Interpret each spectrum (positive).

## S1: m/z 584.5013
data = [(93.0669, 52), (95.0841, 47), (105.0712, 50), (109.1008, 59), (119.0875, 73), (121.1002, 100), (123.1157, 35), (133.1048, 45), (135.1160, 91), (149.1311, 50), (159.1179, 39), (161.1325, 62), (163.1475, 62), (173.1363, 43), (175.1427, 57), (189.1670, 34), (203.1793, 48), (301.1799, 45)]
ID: Fragments with one fitting formula: 163.1475 C12H19+, 161.1325 C12H17+, 135.1160 C10H15+, 123.1157 C9H15+, 109.1008 C8H13+. No formula scored well. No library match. Observed at 17.0 min.

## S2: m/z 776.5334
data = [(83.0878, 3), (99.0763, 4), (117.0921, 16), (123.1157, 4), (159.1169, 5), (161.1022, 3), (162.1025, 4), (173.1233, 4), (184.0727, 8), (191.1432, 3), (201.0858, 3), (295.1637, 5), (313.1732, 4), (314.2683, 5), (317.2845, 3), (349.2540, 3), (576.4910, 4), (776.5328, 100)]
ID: Fragments with one fitting formula: 159.1169 C12H15+, 123.1157 C9H15+. No formula scored well. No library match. Observed at 17.1 min.

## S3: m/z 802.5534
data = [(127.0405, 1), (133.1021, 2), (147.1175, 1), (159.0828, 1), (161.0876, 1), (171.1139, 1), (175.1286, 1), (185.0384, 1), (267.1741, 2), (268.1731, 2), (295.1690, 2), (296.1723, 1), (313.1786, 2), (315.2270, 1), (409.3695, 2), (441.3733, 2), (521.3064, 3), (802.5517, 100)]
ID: No formula scored well. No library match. Observed at 17.1 min.

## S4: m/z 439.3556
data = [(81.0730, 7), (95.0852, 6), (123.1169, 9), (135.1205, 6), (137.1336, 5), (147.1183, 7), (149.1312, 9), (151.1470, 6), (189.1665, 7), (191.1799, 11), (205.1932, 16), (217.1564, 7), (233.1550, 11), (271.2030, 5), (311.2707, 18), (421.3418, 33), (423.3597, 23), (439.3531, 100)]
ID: The ion is C30H47O2+. Observed at 17.1 min.

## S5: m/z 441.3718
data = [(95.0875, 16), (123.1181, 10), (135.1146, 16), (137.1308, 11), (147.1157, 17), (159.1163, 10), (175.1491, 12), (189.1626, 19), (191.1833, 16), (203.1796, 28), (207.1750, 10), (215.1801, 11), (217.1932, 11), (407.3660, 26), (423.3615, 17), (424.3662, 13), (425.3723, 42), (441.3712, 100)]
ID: The ion is C30H49O2+. Observed at 17.2 min.

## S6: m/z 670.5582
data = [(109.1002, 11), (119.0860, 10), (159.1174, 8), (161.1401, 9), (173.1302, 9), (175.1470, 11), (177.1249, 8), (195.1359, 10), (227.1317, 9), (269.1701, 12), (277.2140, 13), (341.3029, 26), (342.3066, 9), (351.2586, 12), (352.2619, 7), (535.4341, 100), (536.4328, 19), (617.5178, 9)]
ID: Best ion formula, uncertain: C39H76NO7+. This scan alone may not settle the call. Much of the strong signal is not assigned to this ion. Observed at 17.2 min.

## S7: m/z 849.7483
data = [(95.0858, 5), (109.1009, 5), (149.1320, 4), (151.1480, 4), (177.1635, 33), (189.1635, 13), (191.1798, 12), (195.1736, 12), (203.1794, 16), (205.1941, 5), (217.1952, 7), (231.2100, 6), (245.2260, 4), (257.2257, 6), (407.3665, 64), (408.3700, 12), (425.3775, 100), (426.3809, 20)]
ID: Possibly a dimer of the ion at 425.3775. Fragments with one fitting formula: 109.1009 C8H13+, 95.0858 C7H11+. No formula scored well. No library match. Observed at 17.2 min.

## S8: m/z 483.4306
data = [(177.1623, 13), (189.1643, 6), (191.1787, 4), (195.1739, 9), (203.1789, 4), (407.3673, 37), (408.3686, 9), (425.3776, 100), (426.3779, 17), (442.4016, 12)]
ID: Best ion formula, uncertain: C32H55N2O+. Estimated probability 0.55. Observed at 17.2 min.
Annotated peaks: m/z 177.1623 C13H21+ | m/z 189.1643 C14H21+ | m/z 191.1787 C14H23+ | m/z 195.1739 C13H23O+ | m/z 203.1789 C15H23+ | m/z 407.3673 C30H47+ loss of C2H8N2O | m/z 425.3776 C30H49O+ loss of C2H6N2 | m/z 442.4016 C30H52NO+ loss of C2H3N

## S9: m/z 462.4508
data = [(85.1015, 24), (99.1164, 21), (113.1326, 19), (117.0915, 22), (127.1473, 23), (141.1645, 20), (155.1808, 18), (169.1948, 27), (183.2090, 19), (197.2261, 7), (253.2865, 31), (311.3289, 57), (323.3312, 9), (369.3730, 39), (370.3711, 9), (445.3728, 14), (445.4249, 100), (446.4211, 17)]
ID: Ion C27H60NO4+, likely [M+NH4]+ of C27H56O4; structure open. Estimated probability 0.83. Observed at 17.3 min.
Possible structures for C27H56O4 [M+NH4]+ (probability): 1-[1-(1-octadecoxypropan-2-yloxy)propan-2-yloxy]propan-2-ol, CCCCCCCCCCCCCCCCCCOCC(C)OCC(C)OCC(C)O: 16% | something else: 84%
Annotated peaks: m/z 85.1015 C6H13+ | m/z 99.1164 C7H15+ | m/z 113.1326 C8H17+ | m/z 117.0915 C6H13O2+ | m/z 127.1473 C9H19+ | m/z 169.1948 C12H25+ | m/z 183.2090 C13H27+ | m/z 197.2261 C14H29+ | m/z 253.2865 C18H37+ | m/z 369.3730 C24H49O2+ loss of C3H11NO2 | m/z 445.4249 C27H57O4+ loss of NH3 | m/z 446.4211 C26H56NO4+ loss of CH4

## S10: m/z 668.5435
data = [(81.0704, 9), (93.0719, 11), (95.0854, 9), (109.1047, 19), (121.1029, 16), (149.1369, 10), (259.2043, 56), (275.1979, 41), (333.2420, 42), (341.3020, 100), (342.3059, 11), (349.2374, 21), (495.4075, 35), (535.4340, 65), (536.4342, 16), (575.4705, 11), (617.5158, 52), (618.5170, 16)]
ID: Best ion formula, uncertain: C39H74NO7+. Observed at 17.3 min.
Annotated peaks: m/z 81.0704 C6H9+ | m/z 95.0854 C7H11+ | m/z 259.2043 C18H27O+ | m/z 275.1979 C18H27O2+ | m/z 333.2420 C21H33O3+ | m/z 341.3020 C21H41O3+ | m/z 349.2374 C21H33O4+ | m/z 535.4340 C33H59O5+ loss of C6H15NO2

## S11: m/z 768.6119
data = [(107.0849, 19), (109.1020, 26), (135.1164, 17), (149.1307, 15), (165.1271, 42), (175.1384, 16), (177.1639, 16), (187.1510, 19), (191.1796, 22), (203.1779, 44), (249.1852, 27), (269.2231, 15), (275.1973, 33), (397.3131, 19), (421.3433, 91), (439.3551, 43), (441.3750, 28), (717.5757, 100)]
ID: Ion C48H82NO6+, likely [M+NH4]+ of C48H78O6; structure open. Estimated probability 0.80. Observed at 17.4 min.
Annotated peaks: m/z 107.0849 C8H11+ | m/z 135.1164 C10H15+ | m/z 165.1271 C11H17O+ | m/z 177.1639 C13H21+ | m/z 191.1796 C14H23+ | m/z 203.1779 C15H23+ | m/z 249.1852 C16H25O2+ | m/z 421.3433 C30H45O+ | m/z 439.3551 C30H47O2+

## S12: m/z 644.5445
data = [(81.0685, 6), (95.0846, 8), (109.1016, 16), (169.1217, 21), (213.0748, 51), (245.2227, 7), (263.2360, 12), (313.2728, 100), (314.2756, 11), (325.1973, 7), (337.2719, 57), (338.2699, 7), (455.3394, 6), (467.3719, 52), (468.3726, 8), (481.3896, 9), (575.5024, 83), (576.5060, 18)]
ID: Best ion formula, uncertain: C37H74NO7+. Observed at 17.4 min.
Annotated peaks: m/z 95.0846 C7H11+ | m/z 109.1016 C8H13+ | m/z 169.1217 C10H17O2+ | m/z 213.0748 C10H13O5+ | m/z 263.2360 C18H31O+ | m/z 313.2728 C19H37O3+ | m/z 337.2719 C21H37O3+ | m/z 338.2699 C20H36NO3+

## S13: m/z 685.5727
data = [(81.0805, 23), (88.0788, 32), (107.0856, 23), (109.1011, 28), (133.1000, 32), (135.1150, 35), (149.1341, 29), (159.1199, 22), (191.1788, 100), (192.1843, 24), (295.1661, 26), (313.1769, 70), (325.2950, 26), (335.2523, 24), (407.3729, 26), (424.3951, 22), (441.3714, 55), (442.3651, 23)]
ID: Best ion formula, uncertain: C44H77O5+. Observed at 17.5 min.

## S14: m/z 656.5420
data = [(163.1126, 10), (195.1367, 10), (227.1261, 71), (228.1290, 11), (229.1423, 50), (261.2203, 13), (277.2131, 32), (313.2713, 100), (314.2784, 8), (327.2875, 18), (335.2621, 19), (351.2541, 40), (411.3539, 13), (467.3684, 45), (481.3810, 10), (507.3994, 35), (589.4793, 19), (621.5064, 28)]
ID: Best ion formula, uncertain: C38H74NO7+. This scan alone may not settle the call. Estimated probability 0.75. Observed at 17.5 min.
Annotated peaks: m/z 195.1367 C12H19O2+ | m/z 227.1261 C12H19O4+ | m/z 229.1423 C12H21O4+ | m/z 261.2203 C18H29O+ | m/z 313.2713 C19H37O3+ | m/z 327.2875 C20H39O3+ | m/z 351.2541 C24H33NO+• | m/z 467.3684 C28H51O5+ loss of C10H23NO2 | m/z 589.4793 C37H65O5+ loss of CH9NO2 | m/z 621.5064 C38H69O6+ loss of H2O + NH3

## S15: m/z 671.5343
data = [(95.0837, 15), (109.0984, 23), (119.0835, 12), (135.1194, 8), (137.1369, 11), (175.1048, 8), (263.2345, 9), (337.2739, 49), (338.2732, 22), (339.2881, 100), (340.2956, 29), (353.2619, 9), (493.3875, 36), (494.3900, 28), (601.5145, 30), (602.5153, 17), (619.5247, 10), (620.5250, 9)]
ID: Best ion formula, uncertain: C41H71N2O5+. This ion alone may not settle the call. Estimated probability 0.69. Observed at 17.5 min.
Annotated peaks: m/z 263.2345 C18H31O+ | m/z 337.2739 C21H37O3+ | m/z 339.2881 C21H39O3+ | m/z 493.3875 C30H53O5+ loss of C11H18N2 | m/z 601.5145 C39H69O4+ loss of C2H2N2O

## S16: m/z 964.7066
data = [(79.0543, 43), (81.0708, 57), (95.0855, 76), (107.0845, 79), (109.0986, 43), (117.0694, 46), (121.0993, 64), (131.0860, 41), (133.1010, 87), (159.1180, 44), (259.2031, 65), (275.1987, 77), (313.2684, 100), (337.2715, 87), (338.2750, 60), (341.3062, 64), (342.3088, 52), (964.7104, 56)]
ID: Best ion formula, uncertain: C55H98NO12+. Estimated probability 0.52. Observed at 17.5 min.
Annotated peaks: m/z 79.0543 C6H7+ | m/z 95.0855 C7H11+ | m/z 107.0845 C8H11+ | m/z 117.0694 C9H9+ | m/z 131.0860 C10H11+ | m/z 259.2031 C18H27O+ | m/z 275.1987 C18H27O2+ | m/z 337.2715 C21H37O3+ | m/z 341.3062 C24H39N+• | m/z 964.7104 C55H98NO12+ (precursor)

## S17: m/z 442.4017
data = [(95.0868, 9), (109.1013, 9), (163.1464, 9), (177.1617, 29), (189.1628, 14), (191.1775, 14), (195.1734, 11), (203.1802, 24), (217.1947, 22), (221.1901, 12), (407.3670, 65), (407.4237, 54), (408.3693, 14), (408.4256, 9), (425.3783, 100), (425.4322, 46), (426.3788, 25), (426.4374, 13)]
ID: Ion C30H52NO+, likely [M+NH4]+ of C30H48O; structure open. This scan alone may not settle the call. Estimated probability 0.82. Observed at 17.5 min.
Annotated peaks: m/z 109.1013 C8H13+ | m/z 189.1628 C14H21+ | m/z 191.1775 C14H23+ | m/z 195.1734 C13H23O+ | m/z 217.1947 C16H25+ | m/z 221.1901 C15H25O+ | m/z 407.3670 C30H47+ loss of H2O + NH3 | m/z 425.3783 C30H49O+ loss of NH3

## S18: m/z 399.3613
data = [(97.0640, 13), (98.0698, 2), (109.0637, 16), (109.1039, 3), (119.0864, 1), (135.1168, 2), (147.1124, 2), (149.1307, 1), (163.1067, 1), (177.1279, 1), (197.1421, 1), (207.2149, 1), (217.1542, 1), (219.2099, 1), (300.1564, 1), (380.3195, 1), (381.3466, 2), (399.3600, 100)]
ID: Ion C28H47O+, likely [M+H]+ of C28H46O; structure open. Class: Steroids and steroid derivatives. Estimated probability 0.85. Observed at 17.6 min.
Possible structures for C28H46O [M+H]+ (probability): CCC(C)CCCC(C)C1CCC2C3CCC4=CC(=O)CCC4(C)C3CCC12C: 20% | campest-4-en-3-one, CC(C)C(C)CCC(C)C1CCC2C3CCC4=CC(=O)CCC4(C)C3CCC12C: 7% | CC(C)CCCC(C)C1CCC2C3C(C)CC4=CC(=O)CCC4(C)C3CCC12C: 5% | CC(C)CCCC(C)C1CCC2(C)C3CCC4=CC(=O)CCC4(C)C3CCC12C: 4% | CCC(CCCC(C)C)C1CCC2C3CCC4=CC(=O)CCC4(C)C3CCC12C: 4% | something else: 60%
Annotated peaks: m/z 97.0640 C6H9O+ | m/z 109.0637 C7H9O+ | m/z 135.1168 C10H15+ | m/z 177.1279 C12H17O+ | m/z 219.2099 C16H27+ loss of C12H20O | m/z 399.3600 C28H47O+ (precursor)

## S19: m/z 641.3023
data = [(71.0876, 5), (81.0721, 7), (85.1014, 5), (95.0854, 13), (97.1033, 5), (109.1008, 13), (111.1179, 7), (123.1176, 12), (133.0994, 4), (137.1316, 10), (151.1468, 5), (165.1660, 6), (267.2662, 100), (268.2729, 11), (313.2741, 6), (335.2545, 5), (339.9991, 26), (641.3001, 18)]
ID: Fragments with one fitting formula: 151.1468 C11H19+, 137.1316 C10H17+, 109.1008 C8H13+, 95.0854 C7H11+, 85.1014 C6H13+. No formula scored well. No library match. Observed at 17.6 min.

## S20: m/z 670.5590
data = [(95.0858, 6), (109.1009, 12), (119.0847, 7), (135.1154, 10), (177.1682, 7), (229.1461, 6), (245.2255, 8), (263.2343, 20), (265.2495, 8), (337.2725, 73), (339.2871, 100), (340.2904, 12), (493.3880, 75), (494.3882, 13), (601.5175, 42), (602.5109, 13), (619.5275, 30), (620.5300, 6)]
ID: Best ion formula, uncertain: C39H76NO7+. Observed at 17.7 min.
Annotated peaks: m/z 95.0858 C7H11+ | m/z 109.1009 C8H13+ | m/z 119.0847 C9H11+ | m/z 135.1154 C10H15+ | m/z 245.2255 C18H29+ | m/z 263.2343 C18H31O+ | m/z 337.2725 C21H37O3+ | m/z 339.2871 C21H39O3+ | m/z 602.5109 C38H68NO4+ loss of CH8O3

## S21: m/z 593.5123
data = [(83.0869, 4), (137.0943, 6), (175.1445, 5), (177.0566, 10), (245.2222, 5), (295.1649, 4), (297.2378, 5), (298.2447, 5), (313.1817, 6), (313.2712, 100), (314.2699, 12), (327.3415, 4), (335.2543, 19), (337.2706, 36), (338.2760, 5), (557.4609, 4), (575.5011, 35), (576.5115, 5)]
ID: Best ion formula, uncertain: C37H69O5+. Observed at 17.7 min.
Annotated peaks: m/z 313.2712 C19H37O3+ | m/z 337.2706 C21H37O3+ | m/z 575.5011 C37H67O4+ loss of H2O

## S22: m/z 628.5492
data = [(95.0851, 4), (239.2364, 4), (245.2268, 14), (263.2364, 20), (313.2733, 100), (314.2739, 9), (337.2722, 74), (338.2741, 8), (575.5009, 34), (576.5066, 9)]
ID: Best ion formula, uncertain: C37H74NO6+. Observed at 17.7 min.
Annotated peaks: m/z 245.2268 C18H29+ | m/z 263.2364 C18H31O+ | m/z 313.2733 C19H37O3+ | m/z 337.2722 C21H37O3+ | m/z 575.5009 C37H67O4+ loss of 2 H2O + NH3

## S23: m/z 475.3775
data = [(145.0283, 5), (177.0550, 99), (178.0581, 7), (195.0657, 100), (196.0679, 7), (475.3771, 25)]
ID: Tentatively icosyl (E)-3-(4-hydroxy-3-methoxyphenyl)prop-2-enoate, CCCCCCCCCCCCCCCCCCCCOC(=O)C=Cc1ccc(O)c(OC)c1 or a related isomer (C30H50O4, [M+H]+). Class: Cinnamic acids and derivatives. Estimated probability 0.66. Observed at 17.8 min.
Possible structures for C30H50O4 [M+H]+ (probability): icosyl (E)-3-(4-hydroxy-3-methoxyphenyl)prop-2-enoate, CCCCCCCCCCCCCCCCCCCCOC(=O)C=Cc1ccc(O)c(OC)c1: 66% | something else: 34%
Annotated peaks: m/z 145.0283 C9H5O2+ | m/z 177.0550 C10H9O3+ | m/z 195.0657 C10H11O4+ | m/z 475.3771 C30H51O4+ (precursor)

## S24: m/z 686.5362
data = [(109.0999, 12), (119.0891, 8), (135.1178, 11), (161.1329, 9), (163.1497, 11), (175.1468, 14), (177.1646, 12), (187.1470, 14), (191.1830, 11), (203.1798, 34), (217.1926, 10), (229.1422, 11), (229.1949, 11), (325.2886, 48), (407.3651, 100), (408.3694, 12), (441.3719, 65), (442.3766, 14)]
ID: Best ion formula, uncertain: C35H76NO11+. This spectrum alone may not be enough to confirm it. Observed at 17.8 min.

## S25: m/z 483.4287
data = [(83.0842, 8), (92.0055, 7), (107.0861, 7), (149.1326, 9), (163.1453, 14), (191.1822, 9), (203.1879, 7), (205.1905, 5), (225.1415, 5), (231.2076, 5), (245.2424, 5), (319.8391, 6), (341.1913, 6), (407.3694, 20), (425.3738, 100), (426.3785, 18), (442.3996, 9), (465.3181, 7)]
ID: Best ion formula, uncertain: C32H55N2O+. This scan alone may not settle the call. Estimated probability 0.72. Observed at 17.8 min.
Annotated peaks: m/z 83.0842 C6H11+ | m/z 107.0861 C8H11+ | m/z 149.1326 C11H17+ | m/z 425.3738 C30H49O+ loss of C2H6N2

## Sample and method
Source given for the study: eudicotyledons
Instrument: Maxis II q-TOF
Preparation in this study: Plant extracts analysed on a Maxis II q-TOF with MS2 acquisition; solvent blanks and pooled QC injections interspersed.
Data set: Various plant parts
Keywords: Euphorbia, LC-MS
